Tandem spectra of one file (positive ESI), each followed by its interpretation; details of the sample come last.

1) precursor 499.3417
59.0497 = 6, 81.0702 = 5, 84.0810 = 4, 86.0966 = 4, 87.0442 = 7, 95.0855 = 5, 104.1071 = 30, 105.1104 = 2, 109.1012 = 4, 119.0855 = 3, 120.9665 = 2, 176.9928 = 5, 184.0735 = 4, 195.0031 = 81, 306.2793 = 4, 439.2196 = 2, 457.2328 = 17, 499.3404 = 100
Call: Tentative composition C29H48NaO5+. A better scan would help confirm this. Some main peaks are unassigned, so the spectrum may be mixed. RT = 5.0 min

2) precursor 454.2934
62.0605 = 10 (C2H8NO+), 81.0701 = 11 (C6H9+), 95.0856 = 19 (C7H11+), 107.0856 = 12 (C8H11+), 109.1014 = 17 (C8H13+), 119.0854 = 8 (C9H11+), 121.1013 = 10 (C9H13+), 126.0663 = 14, 133.1013 = 8 (C10H13+), 135.1169 = 10 (C10H15+), 145.1010 = 7 (C11H13+), 147.1167 = 7 (C11H15+), 159.1165 = 7 (C12H15+), 165.0911 = 18 (C10H13O2+), 201.1629 = 8 (C15H21+), 282.2789 = 100 (C18H36NO+), 283.2823 = 17, 313.2737 = 29 (C19H37O3+)
Call: A weak lead: LPE 16:0, C21H44NO7P, [M+H]+. Confidence 0.50. RT = 5.2 min

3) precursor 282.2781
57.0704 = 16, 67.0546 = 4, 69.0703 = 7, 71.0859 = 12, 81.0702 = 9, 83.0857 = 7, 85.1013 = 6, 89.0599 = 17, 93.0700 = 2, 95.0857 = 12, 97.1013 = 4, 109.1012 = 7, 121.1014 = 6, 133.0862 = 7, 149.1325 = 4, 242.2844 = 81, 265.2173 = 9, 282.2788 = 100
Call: Fragments with one fitting formula: 109.1012 C8H13+, 95.0857 C7H11+, 85.1013 C6H13+, 83.0857 C6H11+, 81.0702 C6H9+, 71.0859 C5H11+, 69.0703 C5H9+, 67.0546 C5H7+, 57.0704 C4H9+. Tentative formulas, best first: C18H36NO+ (score 0.34, explains 81%). RT = 5.1 min

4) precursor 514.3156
81.0700 = 5 (C6H9+), 93.0700 = 4 (C7H9+), 95.0857 = 11 (C7H11+), 107.0855 = 6 (C8H11+), 109.1014 = 6 (C8H13+), 119.0855 = 5 (C9H11+), 121.1013 = 7 (C9H13+), 124.0395 = 100 (C6H6NO2+), 125.0430 = 6, 133.1013 = 7 (C10H13+), 135.1169 = 5 (C10H15+), 145.1013 = 4 (C11H13+), 147.1169 = 4, 149.1329 = 4 (C11H17+), 159.1171 = 5 (C12H15+), 173.1322 = 4 (C13H17+), 355.2638 = 7 (C24H35O2+), 514.3171 = 12 (precursor)
Call: Tentatively CC(CCC(=O)O)C1CCC2C3C(O)CC4CC(OC(=O)c5ccncc5)CCC4(C)C3CC(O)C12C or a related isomer (C30H43NO6, [M+H]+). Confidence 0.51. RT = 5.0 min.
Ranked candidates for C30H43NO6 [M+H]+: CC(CCC(=O)O)C1CCC2C3C(O)CC4CC(OC(=O)c5ccncc5)CCC4(C)C3CC(O)C12C, p=0.40; CC(CCC(=O)O)C1CCC2C3C(O)CC4CC(OC(=O)c5cccnc5)CCC4(C)C3CC(O)C12C (in silico), p=0.06; not listed, p=0.54

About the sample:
Sample origin: Mus musculus
Instrument: QExactive
Study design: Male DBA/2J mice were treated chronically with paroxetine, an SSRI antidepressant, or vehicle for two weeks. Fecal pellets were collected after 1 and 2 weeks to test how the drug changes the fecal metabolome, especially bile acids.
This injection: strain: DBA/2J; time: 2 weeks; material: feces
Title: Mouse Paroxetine administration
Accession: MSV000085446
